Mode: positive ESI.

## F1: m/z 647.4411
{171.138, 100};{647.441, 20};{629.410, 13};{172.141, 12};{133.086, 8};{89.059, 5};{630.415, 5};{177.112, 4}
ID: By mass alone: 89.059 C4H9O2+. Retention 301 s.

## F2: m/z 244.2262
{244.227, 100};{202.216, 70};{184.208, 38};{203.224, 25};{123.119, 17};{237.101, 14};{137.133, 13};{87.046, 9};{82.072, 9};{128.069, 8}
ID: Losses from the precursor: C2H2O to 202.216. Composition C14H30NO2+; not identified further. A better scan would help confirm this. Retention 314 s.

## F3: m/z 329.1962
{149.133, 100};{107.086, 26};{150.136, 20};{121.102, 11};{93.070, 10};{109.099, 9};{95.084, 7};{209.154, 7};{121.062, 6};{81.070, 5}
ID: Losses from the precursor: C6H12O6 to 149.133. Ion C17H29O6+, likely [M+H]+ of C17H28O6; structure open. A better scan would help confirm this. Retention 315 s.

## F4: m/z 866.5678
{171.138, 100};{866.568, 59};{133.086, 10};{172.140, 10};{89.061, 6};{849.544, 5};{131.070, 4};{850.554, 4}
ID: Likely CCCCCCCC(=O)OCCOCCOCCOCCOCCOCCOCCOCCOCCOCCOCCOCCOCCOCCOCCOCCO (C40H80O18, [M+NH4]+). Likely class: Fatty Acyls. Retention 304 s.
Possible structures for C40H80O18 [M+NH4]+ (probability): CCCCCCCC(=O)OCCOCCOCCOCCOCCOCCOCCOCCOCCOCCOCCOCCOCCOCCOCCOCCO, p=70%; something else, p=30%

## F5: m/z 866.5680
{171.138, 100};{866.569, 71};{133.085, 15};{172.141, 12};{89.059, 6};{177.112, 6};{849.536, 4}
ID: Assigned ions: 177.112 C8H17O4+, 171.138 C10H19O2+, 89.059 C4H9O2+. Likely CCCCCCCC(=O)OCCOCCOCCOCCOCCOCCOCCOCCOCCOCCOCCOCCOCCOCCOCCOCCO (C40H80O18, [M+NH4]+). Likely class: Fatty Acyls. Retention 303 s.
Possible structures for C40H80O18 [M+NH4]+ (probability): CCCCCCCC(=O)OCCOCCOCCOCCOCCOCCOCCOCCOCCOCCOCCOCCOCCOCCOCCOCCO, p=71%; something else, p=29%

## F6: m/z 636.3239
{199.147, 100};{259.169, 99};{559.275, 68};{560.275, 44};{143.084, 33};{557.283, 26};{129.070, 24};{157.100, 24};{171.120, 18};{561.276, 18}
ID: By mass alone: 129.070 C10H9+. Retention 315 s.

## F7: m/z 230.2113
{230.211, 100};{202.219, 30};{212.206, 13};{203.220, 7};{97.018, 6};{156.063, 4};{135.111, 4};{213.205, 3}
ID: Composition C13H28NO2+; not identified further. A better scan would help confirm this. Retention 308 s.

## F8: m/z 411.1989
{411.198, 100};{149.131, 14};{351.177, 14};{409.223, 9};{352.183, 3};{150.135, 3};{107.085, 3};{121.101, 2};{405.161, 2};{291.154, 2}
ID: Losses from the precursor: C2H4O2 to 351.177. Ion formula probably C19H32NaO8+. A better scan would help confirm this. Retention 314 s.

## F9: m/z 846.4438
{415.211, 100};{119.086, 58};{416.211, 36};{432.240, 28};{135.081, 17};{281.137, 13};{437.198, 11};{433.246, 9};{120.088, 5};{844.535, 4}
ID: Ion formula probably C48H64NO12+. This ion alone may not settle the call. Retention 310 s.

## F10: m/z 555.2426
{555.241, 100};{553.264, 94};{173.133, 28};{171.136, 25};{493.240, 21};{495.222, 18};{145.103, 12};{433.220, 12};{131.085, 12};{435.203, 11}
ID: Losses from the precursor: C2H4O2 to 495.222. Ion formula probably C25H40NaO12+. This ion alone may not settle the call. Retention 306 s.

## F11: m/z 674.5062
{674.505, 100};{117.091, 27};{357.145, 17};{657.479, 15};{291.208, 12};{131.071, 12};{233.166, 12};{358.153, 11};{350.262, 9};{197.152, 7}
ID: Losses from the precursor: NH3 to 657.479. Composition C33H72NO12+; not identified further. A better scan would help confirm this. Retention 317 s.

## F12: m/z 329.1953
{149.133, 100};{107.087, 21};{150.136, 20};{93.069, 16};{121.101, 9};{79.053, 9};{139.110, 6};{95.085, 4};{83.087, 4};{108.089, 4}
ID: Losses from the precursor: C6H12O6 to 149.133. Ion C17H29O6+, likely [M+H]+ of C17H28O6; structure open. A better scan would help confirm this. Retention 314 s.

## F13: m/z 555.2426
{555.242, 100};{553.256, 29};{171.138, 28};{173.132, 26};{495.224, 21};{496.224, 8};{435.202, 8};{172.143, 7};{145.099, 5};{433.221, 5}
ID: Ion formula probably C25H40NaO12+. This ion alone may not settle the call. Retention 305 s.

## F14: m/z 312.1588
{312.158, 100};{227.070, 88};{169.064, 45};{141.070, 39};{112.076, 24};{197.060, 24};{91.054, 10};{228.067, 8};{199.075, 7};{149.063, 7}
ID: [M+H]+ of C19H21NO3; best candidate, uncertain: Piperettine, O=C(C=CC=CC=Cc1ccc2c(c1)OCO2)N1CCCCC1. Likely class: Benzodioxoles. Retention 323 s.
Possible structures for C19H21NO3 [M+H]+ (probability): Piperettine, O=C(C=CC=CC=Cc1ccc2c(c1)OCO2)N1CCCCC1, p=50%; something else, p=50%

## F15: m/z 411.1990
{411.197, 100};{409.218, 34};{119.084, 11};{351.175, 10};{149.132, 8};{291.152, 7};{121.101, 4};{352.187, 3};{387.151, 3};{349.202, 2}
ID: Composition C19H32NaO8+; not identified further. A better scan would help confirm this. Retention 309 s.

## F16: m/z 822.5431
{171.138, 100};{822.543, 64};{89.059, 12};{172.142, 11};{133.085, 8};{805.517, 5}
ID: Fragments: 805.517 C38H77O17+, 171.138 C10H19O2+, 89.059 C4H9O2+. Likely CCCCCCCC(=O)OCCOCCOCCOCCOCCOCCOCCOCCOCCOCCOCCOCCOCCOCCOCCO (C38H76O17, [M+NH4]+). Likely class: Fatty Acyls. Retention 303 s.
Possible structures for C38H76O17 [M+NH4]+ (probability): CCCCCCCC(=O)OCCOCCOCCOCCOCCOCCOCCOCCOCCOCCOCCOCCOCCOCCOCCO, p=73%; CCCCC(CC)C(=O)OCCOCCOCCOCCOCCOCCOCCOCCOCCOCCOCCOCCOCCOCCOCCO, p=4%; something else, p=23%

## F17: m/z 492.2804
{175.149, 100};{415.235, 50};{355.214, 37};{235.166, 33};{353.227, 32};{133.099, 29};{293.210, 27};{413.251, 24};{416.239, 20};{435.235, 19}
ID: Ion formula probably C23H42NO10+. A better scan would help confirm this. Retention 319 s.

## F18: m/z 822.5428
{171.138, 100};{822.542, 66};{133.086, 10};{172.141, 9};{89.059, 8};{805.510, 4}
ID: Fragments: 171.138 C10H19O2+, 89.059 C4H9O2+. Likely CCCCCCCC(=O)OCCOCCOCCOCCOCCOCCOCCOCCOCCOCCOCCOCCOCCOCCOCCO (C38H76O17, [M+NH4]+). Likely class: Fatty Acyls. Retention 302 s.
Possible structures for C38H76O17 [M+NH4]+ (probability): CCCCCCCC(=O)OCCOCCOCCOCCOCCOCCOCCOCCOCCOCCOCCOCCOCCOCCOCCO, p=73%; CCCCC(CC)C(=O)OCCOCCOCCOCCOCCOCCOCCOCCOCCOCCOCCOCCOCCOCCOCCO, p=4%; something else, p=23%

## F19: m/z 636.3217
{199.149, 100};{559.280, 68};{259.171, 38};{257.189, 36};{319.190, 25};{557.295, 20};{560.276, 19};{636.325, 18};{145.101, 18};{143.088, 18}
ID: By mass alone: 145.101 C11H13+. Retention 316 s.

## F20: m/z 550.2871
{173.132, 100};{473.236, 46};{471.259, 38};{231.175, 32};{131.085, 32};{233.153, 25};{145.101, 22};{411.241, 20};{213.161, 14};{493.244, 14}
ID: Ion formula probably C25H44NO12+. A better scan would help confirm this. Retention 307 s.

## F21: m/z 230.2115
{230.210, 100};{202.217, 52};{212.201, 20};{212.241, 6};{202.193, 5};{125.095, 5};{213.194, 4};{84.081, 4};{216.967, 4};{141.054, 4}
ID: Losses from the precursor: H2O to 212.201, CO to 202.217. Main product ions: 212.201 C13H26NO+, 202.217 C12H28NO+, 125.095 C8H13O+, 84.081 C5H10N+. Ion C13H28NO2+, likely [M+H]+ of C13H27NO2; structure open. Retention 312 s.

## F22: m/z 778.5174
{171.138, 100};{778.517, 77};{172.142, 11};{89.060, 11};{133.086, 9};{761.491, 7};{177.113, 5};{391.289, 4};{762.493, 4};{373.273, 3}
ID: Main product ions: 171.138 C10H19O2+, 89.060 C4H9O2+. Likely CCCCCCCC(=O)OCCOCCOCCOCCOCCOCCOCCOCCOCCOCCOCCOCCOCCOCCO (C36H72O16, [M+NH4]+). Likely class: Fatty Acyls. Retention 303 s.
Possible structures for C36H72O16 [M+NH4]+ (probability): CCCCCCCC(=O)OCCOCCOCCOCCOCCOCCOCCOCCOCCOCCOCCOCCOCCOCCO, p=72%; CCCCC(CC)C(=O)OCCOCCOCCOCCOCCOCCOCCOCCOCCOCCOCCOCCOCCOCCO, p=4%; something else, p=24%

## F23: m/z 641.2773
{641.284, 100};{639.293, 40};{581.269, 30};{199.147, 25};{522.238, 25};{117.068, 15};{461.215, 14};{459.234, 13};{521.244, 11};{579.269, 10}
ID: Losses from the precursor: C6H12O6 to 461.215. Retention 315 s.

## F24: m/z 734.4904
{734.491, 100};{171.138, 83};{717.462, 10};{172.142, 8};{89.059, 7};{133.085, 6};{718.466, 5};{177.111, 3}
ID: Losses from the precursor: NH3 to 717.462. Fragments: 717.462 C34H69O15+, 171.138 C10H19O2+, 89.059 C4H9O2+. Likely CCCCCCCC(=O)OCCOCCOCCOCCOCCOCCOCCOCCOCCOCCOCCOCCOCCO (C34H68O15, [M+NH4]+). Likely class: Fatty Acyls. Retention 301 s.
Possible structures for C34H68O15 [M+NH4]+ (probability): CCCCCCCC(=O)OCCOCCOCCOCCOCCOCCOCCOCCOCCOCCOCCOCCOCCO, p=74%; CCCCC(CC)C(=O)OCCOCCOCCOCCOCCOCCOCCOCCOCCOCCOCCOCCOCCO, p=4%; something else, p=22%

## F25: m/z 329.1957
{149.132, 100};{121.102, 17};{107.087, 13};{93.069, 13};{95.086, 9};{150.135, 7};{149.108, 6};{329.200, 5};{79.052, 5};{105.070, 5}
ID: Losses from the precursor: C6H12O6 to 149.132. Main product ions: 149.132 C11H17+, 121.102 C9H13+, 105.070 C8H9+, 95.086 C7H11+, 93.069 C7H9+. Ion C17H29O6+, likely [M+H]+ of C17H28O6; structure open. Likely class: Carboxylic acids and derivatives. Retention 313 s.

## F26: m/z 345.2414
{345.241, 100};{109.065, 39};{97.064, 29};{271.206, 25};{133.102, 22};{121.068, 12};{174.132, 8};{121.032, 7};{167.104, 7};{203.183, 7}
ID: Main product ions: 109.065 C7H9O+, 97.064 C6H9O+. Ion C22H33O3+, likely [M+H]+ of C22H32O3; structure open. Retention 316 s.

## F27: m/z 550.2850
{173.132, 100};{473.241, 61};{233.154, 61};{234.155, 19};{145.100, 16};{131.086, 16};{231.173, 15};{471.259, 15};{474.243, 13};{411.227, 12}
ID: Ion formula probably C25H44NO12+. A better scan would help confirm this. Retention 305 s.

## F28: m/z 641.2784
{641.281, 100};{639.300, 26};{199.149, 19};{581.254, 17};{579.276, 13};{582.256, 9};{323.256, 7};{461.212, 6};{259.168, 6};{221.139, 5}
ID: Losses from the precursor: C2H4O2 to 581.254, C6H12O6 to 461.212. Retention 316 s.

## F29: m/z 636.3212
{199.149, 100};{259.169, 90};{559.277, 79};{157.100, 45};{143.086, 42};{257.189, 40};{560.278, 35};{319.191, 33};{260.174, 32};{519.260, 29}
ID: By mass alone: 157.100 C12H13+, 143.086 C11H11+. Retention 317 s.

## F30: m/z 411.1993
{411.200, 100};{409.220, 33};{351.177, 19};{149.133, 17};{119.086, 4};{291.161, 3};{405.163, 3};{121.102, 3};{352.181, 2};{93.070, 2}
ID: Losses from the precursor: C2H4O2 to 351.177. Fragment formulas: 351.177 C17H28NaO6+, 149.133 C11H17+, 121.102 C9H13+, 119.086 C9H11+. Ion C19H32NaO8+, likely [M+Na]+ of C19H32O8; structure open. Likely class: Carboxylic acids and derivatives. Retention 312 s.

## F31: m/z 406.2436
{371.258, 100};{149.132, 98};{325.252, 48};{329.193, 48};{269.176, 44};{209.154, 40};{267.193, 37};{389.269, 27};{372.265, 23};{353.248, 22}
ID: Assigned ions: 329.193 C17H29O6+, 149.132 C11H17+. Composition C19H36NO8+; not identified further. Retention 309 s.

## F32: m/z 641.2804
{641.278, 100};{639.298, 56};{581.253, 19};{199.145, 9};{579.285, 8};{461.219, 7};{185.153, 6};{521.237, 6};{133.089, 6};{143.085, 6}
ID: Losses from the precursor: C6H12O6 to 461.219. By mass alone: 143.085 C11H11+. Retention 317 s.

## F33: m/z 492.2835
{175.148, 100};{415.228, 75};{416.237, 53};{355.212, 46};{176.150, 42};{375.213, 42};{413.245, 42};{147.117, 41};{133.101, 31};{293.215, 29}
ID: Composition C23H42NO10+; not identified further. A better scan would help confirm this. Retention 321 s.

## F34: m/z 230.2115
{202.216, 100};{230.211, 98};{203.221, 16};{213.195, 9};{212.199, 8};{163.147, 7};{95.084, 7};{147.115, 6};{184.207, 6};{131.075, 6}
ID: Losses from the precursor: CO to 202.216. Ion C13H28NO2+, likely [M+H]+ of C13H27NO2; structure open. A better scan would help confirm this. Retention 311 s.

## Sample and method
Organism: Homo sapiens
Acquired on: maXis
Study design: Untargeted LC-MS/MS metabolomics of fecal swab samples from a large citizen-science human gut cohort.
Material: feces
Extract: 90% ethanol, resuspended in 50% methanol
Title: AmericanGut3K dataset
Repository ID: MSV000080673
